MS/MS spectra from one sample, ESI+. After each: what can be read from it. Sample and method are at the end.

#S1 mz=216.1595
1. (70.0655, 27) "C4H8N+ (C7H14O3 lost)"
2. (72.0811, 100) "C4H10N+ (C7H12O3 lost)"
3. (84.9599, 10)
4. (95.0603, 32)
5. (116.0706, 89) "C5H10NO2+ (C6H12O lost)"
6. (117.0742, 8)
7. (152.0707, 6)
8. (154.1241, 6)
9. (198.1494, 9) "C11H20NO2+ (H2O lost)"
10. (216.1598, 74) "C11H22NO3+ (precursor)"
Assignment: Ion C11H22NO3+, likely [M+H]+ of C11H21NO3; structure open. Estimated probability 0.84. Retention 0.5 min.

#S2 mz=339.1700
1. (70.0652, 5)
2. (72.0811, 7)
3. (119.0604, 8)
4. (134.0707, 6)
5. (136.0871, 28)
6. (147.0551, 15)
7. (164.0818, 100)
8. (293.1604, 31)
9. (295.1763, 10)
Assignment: By mass alone: 136.0871 C7H10N3+, 134.0707 C7H8N3+, 119.0604 C7H7N2+, 72.0811 C4H10N+, 70.0652 C4H8N+. Formula: undetermined. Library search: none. Retention 0.5 min.

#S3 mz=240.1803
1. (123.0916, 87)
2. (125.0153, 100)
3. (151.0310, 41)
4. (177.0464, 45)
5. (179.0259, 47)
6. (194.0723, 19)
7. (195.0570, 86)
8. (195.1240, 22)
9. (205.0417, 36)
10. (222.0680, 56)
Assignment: Best ion formula, uncertain: C10H26NO5+. The call may need more than this one scan. Some main peaks are unassigned, so the spectrum may be mixed. Retention 0.5 min.

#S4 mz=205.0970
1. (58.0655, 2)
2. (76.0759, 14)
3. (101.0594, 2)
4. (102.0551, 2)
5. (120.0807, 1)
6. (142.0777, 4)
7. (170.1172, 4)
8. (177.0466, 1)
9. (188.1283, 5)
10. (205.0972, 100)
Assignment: Ion C11H13N2O2+, likely [M+H]+ of C11H12N2O2; structure open. Retention 0.5 min.

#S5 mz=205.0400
1. (76.0759, 8)
2. (141.0700, 9) "C11H9+ (CHClO lost)"
3. (142.0777, 24) "C11H10+•"
4. (152.0622, 17) "C12H8+•"
5. (159.0800, 7)
6. (169.0652, 22) "C12H9O+ (HCl lost)"
7. (170.0727, 62) "C12H10O+•"
8. (177.0468, 17) "C11H10Cl+ (CO lost)"
9. (187.0312, 25) "C12H8Cl+ (H2O lost)"
10. (205.0419, 100) "C12H10ClO+ (precursor)"
Assignment: Ion C12H10ClO+, likely [M+H]+ of C12H9ClO; structure open. Estimated probability 0.84. Retention 0.6 min.

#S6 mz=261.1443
1. (56.0688, 5)
2. (84.0445, 27) "C4H6NO+ (C7H15NO4 lost)"
3. (86.0965, 100) "C5H12N+ (C6H9NO5 lost)"
4. (118.0406, 8)
5. (132.1020, 46) "C6H14NO2+ (C5H7NO3 lost)"
6. (185.0739, 8)
7. (198.1125, 10) "C10H16NO3+ (CH5NO2 lost)"
8. (237.9086, 37)
Assignment: Tentatively gamma-Glutamylleucine, CC(C)CC(NC(=O)CCC(N)C(=O)O)C(=O)O or a related isomer (C11H20N2O5, [M+H]+). Estimated probability 0.55. Retention 0.9 min.
Possible structures for C11H20N2O5 [M+H]+ (probability): gamma-Glutamylleucine, CC(C)CC(NC(=O)CCC(N)C(=O)O)C(=O)O: 55% | gamma-Glu-Ile, CCC(C)C(NC(=O)CCC(N)C(=O)O)C(=O)O: 15% | 2-[[(4S)-4-amino-4-carboxybutanoyl]amino]hexanoic acid, CCCCC(NC(=O)CCC(N)C(=O)O)C(=O)O: 8% | other: 22%

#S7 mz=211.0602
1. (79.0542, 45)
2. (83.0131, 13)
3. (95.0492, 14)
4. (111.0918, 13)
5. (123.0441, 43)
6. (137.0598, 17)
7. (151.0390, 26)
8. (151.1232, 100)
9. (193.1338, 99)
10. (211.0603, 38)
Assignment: Best ion formula, uncertain: C10H11O5+. The call may need more than this one scan. Retention 1.0 min.

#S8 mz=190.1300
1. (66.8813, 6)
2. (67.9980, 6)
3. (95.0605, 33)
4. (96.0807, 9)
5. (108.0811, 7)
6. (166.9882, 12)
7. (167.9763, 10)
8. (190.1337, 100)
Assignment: By mass alone: 108.0811 C7H10N+, 96.0807 C6H10N+, 95.0605 C5H7N2+. Formula: undetermined. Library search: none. Retention 1.1 min.

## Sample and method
Organism: Rattus norvegicus
Mass spectrometer: Q Exactive
Preparation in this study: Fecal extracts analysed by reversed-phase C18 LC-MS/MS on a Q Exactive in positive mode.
Setting: normal light-dark cycle
Material: feces
Treatment: control diet
Title: ONR Primary - Rat - fecal
